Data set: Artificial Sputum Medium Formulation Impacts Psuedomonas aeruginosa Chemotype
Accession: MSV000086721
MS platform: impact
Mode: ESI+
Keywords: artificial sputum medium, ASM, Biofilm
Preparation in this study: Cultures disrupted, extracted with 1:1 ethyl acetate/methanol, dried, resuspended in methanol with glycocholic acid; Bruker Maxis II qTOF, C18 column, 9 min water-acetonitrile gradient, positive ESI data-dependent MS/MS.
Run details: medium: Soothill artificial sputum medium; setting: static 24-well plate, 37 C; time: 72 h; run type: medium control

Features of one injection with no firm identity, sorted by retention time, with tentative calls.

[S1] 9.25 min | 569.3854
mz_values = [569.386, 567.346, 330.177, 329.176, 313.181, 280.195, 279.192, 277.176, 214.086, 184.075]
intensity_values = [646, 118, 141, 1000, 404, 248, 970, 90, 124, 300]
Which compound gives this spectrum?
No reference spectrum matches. No confident formula.

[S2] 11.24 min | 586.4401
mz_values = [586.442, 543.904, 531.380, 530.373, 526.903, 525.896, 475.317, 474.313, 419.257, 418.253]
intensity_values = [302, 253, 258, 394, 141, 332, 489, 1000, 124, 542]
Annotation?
Tentative composition C36H61NO3P+. A better scan would help confirm this.

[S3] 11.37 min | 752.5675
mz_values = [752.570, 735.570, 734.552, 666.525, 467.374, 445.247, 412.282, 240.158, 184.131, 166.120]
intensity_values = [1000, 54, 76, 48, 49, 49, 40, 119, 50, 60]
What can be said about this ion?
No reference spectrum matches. No confident formula.

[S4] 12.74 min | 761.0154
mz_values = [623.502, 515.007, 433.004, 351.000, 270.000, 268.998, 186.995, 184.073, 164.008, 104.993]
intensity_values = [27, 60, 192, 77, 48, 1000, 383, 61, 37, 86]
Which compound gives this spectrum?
Likely salt cluster ion: C18H27O18Na10+.

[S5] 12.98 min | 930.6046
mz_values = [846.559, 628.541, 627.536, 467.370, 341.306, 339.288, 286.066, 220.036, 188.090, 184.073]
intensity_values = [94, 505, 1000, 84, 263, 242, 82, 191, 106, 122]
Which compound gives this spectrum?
Ion C49H89NO13P+, likely [M+H]+ of C49H88NO13P; structure open. Class: Glycerophospholipids.
Ranked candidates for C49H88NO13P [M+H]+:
  0.30 CCCCCC=CCC=CCC=CCC=CCCCC(=O)OC(COC(=O)CCCCCCCCCCCCCCCCC)COP(=O)(O)OCCNCC1(O)OCC(O)C(O)C1O
  0.70 none of these

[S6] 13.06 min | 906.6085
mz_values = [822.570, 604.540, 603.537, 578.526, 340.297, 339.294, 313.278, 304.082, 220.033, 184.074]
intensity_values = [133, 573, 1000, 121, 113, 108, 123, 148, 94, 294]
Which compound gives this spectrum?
Tentative composition C47H89NO13P+. Class: Glycerophospholipids.
